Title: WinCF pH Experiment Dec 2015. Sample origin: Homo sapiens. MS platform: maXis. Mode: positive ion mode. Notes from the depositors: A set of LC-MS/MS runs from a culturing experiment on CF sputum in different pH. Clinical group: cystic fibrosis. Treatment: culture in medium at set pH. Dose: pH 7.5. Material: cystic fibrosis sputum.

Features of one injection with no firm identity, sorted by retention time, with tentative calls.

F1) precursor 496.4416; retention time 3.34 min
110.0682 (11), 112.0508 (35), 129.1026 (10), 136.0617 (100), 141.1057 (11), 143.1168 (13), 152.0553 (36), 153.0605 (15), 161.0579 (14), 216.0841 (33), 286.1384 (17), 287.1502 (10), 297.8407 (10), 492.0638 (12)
Low-mass fragments fit 129.1026 C6H13N2O+.

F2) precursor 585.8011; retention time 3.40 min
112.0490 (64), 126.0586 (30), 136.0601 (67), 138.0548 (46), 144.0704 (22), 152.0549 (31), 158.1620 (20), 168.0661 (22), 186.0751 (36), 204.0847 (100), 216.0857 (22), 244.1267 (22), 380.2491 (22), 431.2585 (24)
Low-mass fragments fit 112.0490 C4H6N3O+.

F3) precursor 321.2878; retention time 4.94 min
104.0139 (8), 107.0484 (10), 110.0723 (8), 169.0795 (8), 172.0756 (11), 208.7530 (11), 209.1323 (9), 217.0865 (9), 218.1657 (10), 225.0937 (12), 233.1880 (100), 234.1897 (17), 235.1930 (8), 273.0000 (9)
Ranked ion formulas (unconfirmed): C20H37N2O+ 0.19.

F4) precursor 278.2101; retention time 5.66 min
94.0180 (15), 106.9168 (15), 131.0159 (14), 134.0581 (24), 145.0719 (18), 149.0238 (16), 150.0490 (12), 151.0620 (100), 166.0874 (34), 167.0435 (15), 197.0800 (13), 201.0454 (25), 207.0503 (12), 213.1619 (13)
[M+H]+ of C17H27NO2; best candidate, uncertain: 2-Ethylhexyl 4-(dimethylamino)benzoate, CCCCC(CC)COC(=O)c1ccc(N(C)C)cc1. Much of the strong signal is not assigned to this ion.

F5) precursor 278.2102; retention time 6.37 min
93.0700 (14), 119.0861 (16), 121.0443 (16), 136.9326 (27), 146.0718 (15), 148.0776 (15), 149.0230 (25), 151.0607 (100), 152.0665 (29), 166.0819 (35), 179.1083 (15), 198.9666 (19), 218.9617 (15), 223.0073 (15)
Fragments: 119.0861 C9H11+, 93.0700 C7H9+. Tentative composition C17H28NO2+. Much of the strong signal is not assigned to this ion.

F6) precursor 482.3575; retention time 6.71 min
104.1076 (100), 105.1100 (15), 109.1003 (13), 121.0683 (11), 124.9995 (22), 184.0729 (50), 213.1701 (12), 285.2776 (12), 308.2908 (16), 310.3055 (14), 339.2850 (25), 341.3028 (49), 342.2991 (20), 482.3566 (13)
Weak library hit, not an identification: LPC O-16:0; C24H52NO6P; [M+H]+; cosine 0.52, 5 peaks. Low-mass fragments fit 109.1003 C8H13+, 104.1076 C5H14NO+. Commonly read as 104.1076 (choline), though other structures fit.

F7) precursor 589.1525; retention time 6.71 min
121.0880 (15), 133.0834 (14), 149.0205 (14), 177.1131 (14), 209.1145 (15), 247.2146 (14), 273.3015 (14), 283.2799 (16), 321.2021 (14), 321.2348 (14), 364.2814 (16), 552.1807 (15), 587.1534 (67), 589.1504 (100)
Unknown.

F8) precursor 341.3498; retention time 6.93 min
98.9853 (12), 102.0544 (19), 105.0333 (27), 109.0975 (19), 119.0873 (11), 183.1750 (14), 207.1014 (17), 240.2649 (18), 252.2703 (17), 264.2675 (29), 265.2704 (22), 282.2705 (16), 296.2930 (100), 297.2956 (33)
Tentative composition C21H45N2O+. The call may need more than this one scan.

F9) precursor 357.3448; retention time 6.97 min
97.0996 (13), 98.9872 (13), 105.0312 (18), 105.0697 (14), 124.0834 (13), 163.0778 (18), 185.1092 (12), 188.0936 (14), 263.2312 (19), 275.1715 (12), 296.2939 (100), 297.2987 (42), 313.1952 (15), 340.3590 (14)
Main product ions: 296.2939 C19H38NO+, 105.0697 C8H9+. Tentative composition C21H45N2O2+. Much of the strong signal is not assigned to this ion.

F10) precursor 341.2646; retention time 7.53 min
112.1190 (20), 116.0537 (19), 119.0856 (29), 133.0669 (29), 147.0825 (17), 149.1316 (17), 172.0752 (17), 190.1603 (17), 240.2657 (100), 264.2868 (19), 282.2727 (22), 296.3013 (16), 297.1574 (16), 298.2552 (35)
Low-mass fragments fit 119.0856 C9H11+.

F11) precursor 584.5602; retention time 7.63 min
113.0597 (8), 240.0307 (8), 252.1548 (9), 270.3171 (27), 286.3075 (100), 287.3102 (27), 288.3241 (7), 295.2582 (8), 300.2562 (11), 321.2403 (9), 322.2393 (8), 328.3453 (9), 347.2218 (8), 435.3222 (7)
Ranked ion formulas (unconfirmed): C36H74NO4+ 0.13.

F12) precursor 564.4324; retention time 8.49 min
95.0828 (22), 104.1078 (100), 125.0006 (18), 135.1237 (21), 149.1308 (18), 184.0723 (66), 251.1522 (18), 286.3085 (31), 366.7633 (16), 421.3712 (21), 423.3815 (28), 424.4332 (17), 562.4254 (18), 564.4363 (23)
Not annotated.

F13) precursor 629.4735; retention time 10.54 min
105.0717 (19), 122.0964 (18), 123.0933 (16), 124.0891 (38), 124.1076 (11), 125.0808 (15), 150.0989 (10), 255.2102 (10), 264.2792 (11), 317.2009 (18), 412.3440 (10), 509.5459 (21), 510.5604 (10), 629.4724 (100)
Low-mass fragments fit 122.0964 C8H12N+.

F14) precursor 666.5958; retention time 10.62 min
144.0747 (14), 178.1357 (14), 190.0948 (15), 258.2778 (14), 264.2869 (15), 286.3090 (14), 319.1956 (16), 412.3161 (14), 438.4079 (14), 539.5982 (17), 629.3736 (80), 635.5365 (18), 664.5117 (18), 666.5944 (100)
No annotation.

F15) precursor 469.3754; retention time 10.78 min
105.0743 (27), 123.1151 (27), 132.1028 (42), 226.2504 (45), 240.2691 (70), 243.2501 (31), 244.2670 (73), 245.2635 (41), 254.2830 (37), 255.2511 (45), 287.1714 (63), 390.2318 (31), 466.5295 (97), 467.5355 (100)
Unknown.

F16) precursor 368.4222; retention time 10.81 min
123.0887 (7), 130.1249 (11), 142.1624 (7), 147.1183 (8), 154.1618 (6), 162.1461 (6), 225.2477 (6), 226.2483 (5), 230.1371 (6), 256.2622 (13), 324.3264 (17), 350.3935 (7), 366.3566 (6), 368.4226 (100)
Tentative composition C25H54N+.

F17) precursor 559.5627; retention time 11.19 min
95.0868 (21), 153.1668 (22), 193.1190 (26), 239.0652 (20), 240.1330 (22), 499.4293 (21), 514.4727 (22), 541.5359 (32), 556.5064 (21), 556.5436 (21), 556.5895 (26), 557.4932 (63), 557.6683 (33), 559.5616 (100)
No annotation.

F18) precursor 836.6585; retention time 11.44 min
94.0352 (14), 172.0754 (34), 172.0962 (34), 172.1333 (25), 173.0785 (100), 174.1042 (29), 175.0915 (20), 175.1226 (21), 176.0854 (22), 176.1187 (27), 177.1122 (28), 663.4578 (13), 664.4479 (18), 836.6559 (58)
Low-mass fragments fit 172.1333 C9H18NO2+.

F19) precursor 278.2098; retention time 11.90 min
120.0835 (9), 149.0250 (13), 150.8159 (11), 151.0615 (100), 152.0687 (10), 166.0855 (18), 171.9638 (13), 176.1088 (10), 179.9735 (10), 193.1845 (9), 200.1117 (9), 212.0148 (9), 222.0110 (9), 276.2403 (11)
[M+H]+ of C17H27NO2; best candidate, uncertain: 2-Ethylhexyl 4-(dimethylamino)benzoate, CCCCC(CC)COC(=O)c1ccc(N(C)C)cc1. Class: Benzene and substituted derivatives.
Possible structures for C17H27NO2 [M+H]+ (probability): 2-Ethylhexyl 4-(dimethylamino)benzoate, CCCCC(CC)COC(=O)c1ccc(N(C)C)cc1 0.56; Terbucarb, CNC(=O)Oc1c(C(C)(C)C)cc(C)cc1C(C)(C)C 0.11; other 0.33

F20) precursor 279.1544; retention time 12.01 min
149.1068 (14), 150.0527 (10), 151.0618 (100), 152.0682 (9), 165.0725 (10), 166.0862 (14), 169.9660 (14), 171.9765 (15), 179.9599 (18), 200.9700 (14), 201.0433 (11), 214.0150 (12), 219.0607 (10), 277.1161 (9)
Not annotated.

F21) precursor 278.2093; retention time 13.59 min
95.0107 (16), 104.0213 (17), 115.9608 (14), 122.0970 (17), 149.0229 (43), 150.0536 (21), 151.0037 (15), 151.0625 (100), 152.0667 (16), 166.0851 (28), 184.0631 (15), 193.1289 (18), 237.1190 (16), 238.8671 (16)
Main product ions: 166.0851 C9H12NO2+, 150.0536 C8H8NO2+, 122.0970 C8H12N+. Tentatively 2-Ethylhexyl 4-(dimethylamino)benzoate, CCCCC(CC)COC(=O)c1ccc(N(C)C)cc1 or a related isomer (C17H27NO2, [M+H]+). Much of the strong signal is not assigned to this ion.
